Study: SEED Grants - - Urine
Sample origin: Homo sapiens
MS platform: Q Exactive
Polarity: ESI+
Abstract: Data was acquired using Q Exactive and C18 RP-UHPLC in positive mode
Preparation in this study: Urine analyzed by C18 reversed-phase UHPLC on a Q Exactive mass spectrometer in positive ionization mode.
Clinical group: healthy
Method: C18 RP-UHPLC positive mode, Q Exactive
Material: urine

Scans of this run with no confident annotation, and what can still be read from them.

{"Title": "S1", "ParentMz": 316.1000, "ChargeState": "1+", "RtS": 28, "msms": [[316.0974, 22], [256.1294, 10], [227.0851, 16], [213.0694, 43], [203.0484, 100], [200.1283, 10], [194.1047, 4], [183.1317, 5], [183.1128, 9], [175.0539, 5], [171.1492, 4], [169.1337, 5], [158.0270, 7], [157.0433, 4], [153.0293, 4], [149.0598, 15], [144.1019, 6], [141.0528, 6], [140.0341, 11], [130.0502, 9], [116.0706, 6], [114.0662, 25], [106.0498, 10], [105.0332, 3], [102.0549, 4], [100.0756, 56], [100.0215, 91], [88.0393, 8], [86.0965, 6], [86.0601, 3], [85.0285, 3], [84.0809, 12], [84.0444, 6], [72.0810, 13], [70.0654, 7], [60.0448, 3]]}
Tentative formulas, best first: C17H18NO3S+ (score 0.77, explains 79%). The first would be C17H17NO3S as [M+H]+. Under C17H18NO3S+: main product ions: 213.0694 C17H9+, 158.0270 C6H8NO2S+, 149.0598 C9H9O2+, 140.0341 C6H6NO3+, 130.0502 C5H8NO3+, 106.0498 C3H8NO3+, 102.0549 C4H8NO2+, 100.0756 C5H10NO+, 100.0215 C4H6NS+, 88.0393 C3H6NO2+, 86.0965 C5H12N+, 84.0809 C5H10N+, 84.0444 C4H6NO+, 72.0810 C4H10N+, 70.0654 C4H8N+.

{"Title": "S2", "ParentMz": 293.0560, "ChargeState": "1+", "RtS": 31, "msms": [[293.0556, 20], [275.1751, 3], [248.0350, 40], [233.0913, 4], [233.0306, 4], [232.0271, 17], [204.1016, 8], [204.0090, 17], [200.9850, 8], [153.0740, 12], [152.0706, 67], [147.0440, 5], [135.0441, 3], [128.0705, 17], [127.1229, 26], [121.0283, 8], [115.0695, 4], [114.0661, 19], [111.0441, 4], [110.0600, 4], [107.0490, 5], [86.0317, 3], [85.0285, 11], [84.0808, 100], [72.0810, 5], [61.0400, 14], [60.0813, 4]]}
[M+Na]+ of C11H14N2O4S, probably 3-(Cystein-S-yl)paracetamol, CC(=O)Nc1ccc(O)c(SCC(N)C(=O)O)c1. This ion alone may not settle the call.
Assigned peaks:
- 293.0556 precursor
- 248.0350 C10H11NNaO3S+
- 232.0271 C9H9N2NaO2S+•
- 204.0090 C8H7NNaO2S+
- 152.0706 C8H10NO2+ (piece *c1cc(NC(C)=O)ccc1O)
- 147.0440 C9H7O2+
- 128.0705 C6H10NO2+
- 121.0283 C7H5O2+
- 110.0600 C6H8NO+
- 107.0490 C7H7O+
- 85.0285 C4H5O2+
- 84.0808 C5H10N+
- 72.0810 C4H10N+
- 60.0813 C3H10N+

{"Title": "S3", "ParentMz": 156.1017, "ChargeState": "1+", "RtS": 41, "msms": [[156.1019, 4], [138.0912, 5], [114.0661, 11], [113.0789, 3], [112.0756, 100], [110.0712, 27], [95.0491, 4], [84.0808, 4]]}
C8H14NO2+; most likely C8H13NO2 as [M+H]+. No structure assigned.
Assigned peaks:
- 156.1019 precursor
- 138.0912 C8H12NO+
- 112.0756 C6H10NO+
- 95.0491 C6H7O+

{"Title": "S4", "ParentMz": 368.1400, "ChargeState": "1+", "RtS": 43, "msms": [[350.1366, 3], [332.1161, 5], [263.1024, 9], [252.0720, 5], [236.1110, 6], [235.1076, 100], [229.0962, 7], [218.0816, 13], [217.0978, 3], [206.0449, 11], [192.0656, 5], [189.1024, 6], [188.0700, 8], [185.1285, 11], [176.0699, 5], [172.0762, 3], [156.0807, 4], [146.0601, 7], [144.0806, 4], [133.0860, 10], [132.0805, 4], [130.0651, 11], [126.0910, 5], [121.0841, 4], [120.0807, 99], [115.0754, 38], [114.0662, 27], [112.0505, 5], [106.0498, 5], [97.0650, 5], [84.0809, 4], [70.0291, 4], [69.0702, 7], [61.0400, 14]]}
Small ions: 133.0860 C6H13O3+, 130.0651 C9H8N+, 120.0807 C8H10N+, 115.0754 C6H11O2+, 114.0662 C4H8N3O+, 69.0702 C5H9+.

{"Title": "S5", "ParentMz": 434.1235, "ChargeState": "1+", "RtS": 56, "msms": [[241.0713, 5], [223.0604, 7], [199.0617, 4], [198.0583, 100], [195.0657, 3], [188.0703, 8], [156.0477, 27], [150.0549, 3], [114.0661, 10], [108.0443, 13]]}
Tentative composition C16H24N3O9S+.
Assigned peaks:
- 241.0713 C11H13O6+
- 223.0604 C11H11O5+
- 198.0583 C9H12NO2S+
- 188.0703 C11H10NO2+
- 156.0477 C7H10NOS+
- 114.0661 C4H8N3O+
- 108.0443 C6H6NO+

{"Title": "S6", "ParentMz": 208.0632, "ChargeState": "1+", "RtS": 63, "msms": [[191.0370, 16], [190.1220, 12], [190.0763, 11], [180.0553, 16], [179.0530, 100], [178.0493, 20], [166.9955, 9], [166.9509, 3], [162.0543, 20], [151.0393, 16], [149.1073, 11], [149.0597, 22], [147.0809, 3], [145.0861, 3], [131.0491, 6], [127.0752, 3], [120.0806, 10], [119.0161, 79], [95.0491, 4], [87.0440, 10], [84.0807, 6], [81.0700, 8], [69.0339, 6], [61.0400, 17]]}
Tentative composition C7H14NO4S+.

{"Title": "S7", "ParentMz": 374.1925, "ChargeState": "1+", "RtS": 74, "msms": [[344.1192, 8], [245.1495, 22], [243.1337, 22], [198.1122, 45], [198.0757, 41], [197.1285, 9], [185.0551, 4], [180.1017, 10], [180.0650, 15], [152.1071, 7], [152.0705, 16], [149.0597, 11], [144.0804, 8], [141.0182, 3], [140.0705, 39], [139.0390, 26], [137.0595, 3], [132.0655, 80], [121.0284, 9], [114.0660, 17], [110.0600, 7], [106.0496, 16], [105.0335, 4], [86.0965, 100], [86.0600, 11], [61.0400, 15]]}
Tentative formulas, best first: C16H28N3O7+ (score 0.09, explains 97%). Losses from the precursor: C5H7NO3 to 245.1495. Small ions: 152.1071 C9H14NO+, 152.0705 C8H10NO2+, 144.0804 C10H10N+, 140.0705 C7H10NO2+, 139.0390 C7H7O3+, 132.0655 C5H10NO3+, 114.0660 C4H8N3O+, 110.0600 C6H8NO+, 106.0496 C3H8NO3+, 86.0965 C5H12N+, 86.0600 C4H8NO+.

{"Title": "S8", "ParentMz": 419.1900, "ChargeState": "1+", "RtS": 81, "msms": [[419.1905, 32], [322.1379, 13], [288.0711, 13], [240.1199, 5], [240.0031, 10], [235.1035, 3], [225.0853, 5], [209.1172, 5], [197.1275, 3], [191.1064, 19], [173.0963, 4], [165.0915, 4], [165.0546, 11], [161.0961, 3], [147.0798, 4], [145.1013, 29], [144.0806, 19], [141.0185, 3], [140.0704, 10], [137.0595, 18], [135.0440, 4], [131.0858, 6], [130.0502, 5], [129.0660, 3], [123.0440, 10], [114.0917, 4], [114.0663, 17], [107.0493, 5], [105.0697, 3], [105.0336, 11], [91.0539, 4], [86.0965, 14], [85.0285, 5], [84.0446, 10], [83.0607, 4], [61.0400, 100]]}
Small ions: 145.1013 C11H13+, 144.0806 C10H10N+, 131.0858 C10H11+, 130.0502 C5H8NO3+, 123.0440 C7H7O2+, 107.0493 C7H7O+, 86.0965 C5H12N+, 84.0446 C4H6NO+.

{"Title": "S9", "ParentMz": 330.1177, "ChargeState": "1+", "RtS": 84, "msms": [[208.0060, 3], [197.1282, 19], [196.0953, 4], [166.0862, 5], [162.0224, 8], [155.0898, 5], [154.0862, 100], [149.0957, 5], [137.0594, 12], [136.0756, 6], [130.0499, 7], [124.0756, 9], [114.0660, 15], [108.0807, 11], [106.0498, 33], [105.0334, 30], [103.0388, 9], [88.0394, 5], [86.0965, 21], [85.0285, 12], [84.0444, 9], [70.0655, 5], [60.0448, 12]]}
Losses from the precursor: C6H8O6 to 154.0862. Small ions: 154.0862 C8H12NO2+, 136.0756 C8H10NO+, 130.0499 C5H8NO3+, 124.0756 C7H10NO+, 114.0660 C4H8N3O+, 108.0807 C7H10N+, 106.0498 C3H8NO3+, 103.0388 C4H7O3+, 88.0394 C3H6NO2+, 86.0965 C5H12N+, 85.0285 C4H5O2+, 84.0444 C4H6NO+, 60.0448 C2H6NO+.

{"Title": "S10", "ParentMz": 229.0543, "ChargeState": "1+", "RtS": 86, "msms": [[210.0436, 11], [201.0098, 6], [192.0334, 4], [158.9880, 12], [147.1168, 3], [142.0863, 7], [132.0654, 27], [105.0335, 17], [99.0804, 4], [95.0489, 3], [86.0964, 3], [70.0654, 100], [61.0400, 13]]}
Unknown.

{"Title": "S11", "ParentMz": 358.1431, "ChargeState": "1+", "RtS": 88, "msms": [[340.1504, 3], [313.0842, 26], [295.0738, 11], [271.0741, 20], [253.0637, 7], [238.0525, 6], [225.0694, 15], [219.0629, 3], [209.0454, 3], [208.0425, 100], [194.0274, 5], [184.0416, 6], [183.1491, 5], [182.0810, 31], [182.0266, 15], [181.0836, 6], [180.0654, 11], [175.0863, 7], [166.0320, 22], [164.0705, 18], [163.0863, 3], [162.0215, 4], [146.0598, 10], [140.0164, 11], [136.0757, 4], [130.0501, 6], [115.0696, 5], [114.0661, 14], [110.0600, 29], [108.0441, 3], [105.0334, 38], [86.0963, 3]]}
Tentative composition C15H24N3O5S+.
Assigned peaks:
- 313.0842 C13H17N2O5S+
- 295.0738 C13H15N2O4S+
- 271.0741 C11H15N2O4S+
- 253.0637 C11H13N2O3S+
- 238.0525 C11H12NO3S+
- 225.0694 C10H13N2O2S+
- 208.0425 C10H10NO2S+
- 194.0274 C9H8NO2S+
- 184.0416 C8H10NO2S+
- 183.1491 C10H19N2O+
- 182.0810 C9H12NO3+
- 182.0266 C8H8NO2S+
- 180.0654 C9H10NO3+
- 175.0863 C10H11N2O+
- 166.0320 C8H8NOS+
- 164.0705 C9H10NO2+
- 146.0598 C9H8NO+
- 140.0164 C6H6NOS+
- 136.0757 C8H10NO+
- 130.0501 C5H8NO3+
- 114.0661 C4H8N3O+
- 110.0600 C6H8NO+
- 105.0334 C7H5O+
Possible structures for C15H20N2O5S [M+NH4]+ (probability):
- CCOC(=O)C(CSc1cc(NC(C)=O)ccc1O)NC(C)=O (in silico) 11%
- something else 89%

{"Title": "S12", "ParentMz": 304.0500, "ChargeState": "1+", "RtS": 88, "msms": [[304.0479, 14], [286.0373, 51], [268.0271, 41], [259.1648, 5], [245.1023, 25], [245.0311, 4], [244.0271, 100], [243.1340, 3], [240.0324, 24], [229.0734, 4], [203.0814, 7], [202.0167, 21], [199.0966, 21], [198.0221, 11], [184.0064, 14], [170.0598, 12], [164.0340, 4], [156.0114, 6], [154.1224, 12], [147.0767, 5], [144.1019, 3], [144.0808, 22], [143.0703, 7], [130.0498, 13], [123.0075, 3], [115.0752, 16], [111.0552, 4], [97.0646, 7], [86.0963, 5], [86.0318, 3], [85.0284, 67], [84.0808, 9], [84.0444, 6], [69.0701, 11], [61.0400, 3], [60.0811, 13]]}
C11H14NO7S+; most likely C11H13NO7S as [M+H]+. No structure assigned.
Assigned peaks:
- 304.0479 precursor
- 286.0373 C11H12NO6S+
- 268.0271 C11H10NO5S+
- 244.0271 C9H10NO5S+
- 240.0324 C10H10NO4S+
- 202.0167 C7H8NO4S+
- 198.0221 C8H8NO3S+
- 184.0064 C7H6NO3S+
- 156.0114 C6H6NO2S+
- 144.0808 C10H10N+
- 143.0703 C7H11O3+
- 130.0498 C5H8NO3+
- 115.0752 C6H11O2+
- 97.0646 C6H9O+
- 85.0284 C4H5O2+
- 84.0808 C5H10N+
- 84.0444 C4H6NO+
- 69.0701 C5H9+
- 60.0811 C3H10N+

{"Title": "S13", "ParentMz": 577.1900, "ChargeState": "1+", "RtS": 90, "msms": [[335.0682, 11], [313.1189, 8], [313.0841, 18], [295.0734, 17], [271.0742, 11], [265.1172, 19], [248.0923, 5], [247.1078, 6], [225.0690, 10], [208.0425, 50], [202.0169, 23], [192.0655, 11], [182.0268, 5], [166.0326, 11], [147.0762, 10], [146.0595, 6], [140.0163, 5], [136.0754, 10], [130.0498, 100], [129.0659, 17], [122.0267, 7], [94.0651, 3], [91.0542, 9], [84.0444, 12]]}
Small ions: 147.0762 C5H11N2O3+, 130.0498 C5H8NO3+, 129.0659 C5H9N2O2+, 91.0542 C7H7+, 84.0444 C4H6NO+.

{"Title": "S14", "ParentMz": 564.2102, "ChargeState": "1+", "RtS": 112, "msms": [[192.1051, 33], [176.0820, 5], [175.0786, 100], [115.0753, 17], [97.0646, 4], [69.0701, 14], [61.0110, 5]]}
Small ions: 115.0753 C6H11O2+, 69.0701 C5H9+.

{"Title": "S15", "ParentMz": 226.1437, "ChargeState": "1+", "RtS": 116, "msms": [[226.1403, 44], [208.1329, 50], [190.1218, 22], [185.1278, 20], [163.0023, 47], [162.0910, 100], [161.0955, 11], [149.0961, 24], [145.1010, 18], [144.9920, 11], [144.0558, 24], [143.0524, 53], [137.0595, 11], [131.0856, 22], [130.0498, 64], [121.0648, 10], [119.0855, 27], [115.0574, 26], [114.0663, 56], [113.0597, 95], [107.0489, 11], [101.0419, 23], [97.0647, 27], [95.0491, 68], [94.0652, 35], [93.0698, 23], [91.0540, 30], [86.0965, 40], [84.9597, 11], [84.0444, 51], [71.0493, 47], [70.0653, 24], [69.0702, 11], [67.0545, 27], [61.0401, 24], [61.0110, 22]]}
C12H20NO3+; most likely C12H19NO3 as [M+H]+. No structure assigned.
Assigned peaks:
- 208.1329 C12H18NO2+
- 190.1218 C12H16NO+
- 162.0910 C10H12NO+
- 161.0955 C11H13O+
- 149.0961 C10H13O+
- 145.1010 C11H13+
- 137.0595 C8H9O2+
- 131.0856 C10H11+
- 130.0498 C5H8NO3+
- 121.0648 C8H9O+
- 119.0855 C9H11+
- 113.0597 C6H9O2+
- 107.0489 C7H7O+
- 97.0647 C6H9O+
- 95.0491 C6H7O+
- 94.0652 C6H8N+
- 93.0698 C7H9+
- 91.0540 C7H7+
- 86.0965 C5H12N+
- 84.0444 C4H6NO+
- 71.0493 C4H7O+
- 70.0653 C4H8N+
- 69.0702 C5H9+
- 67.0545 C5H7+
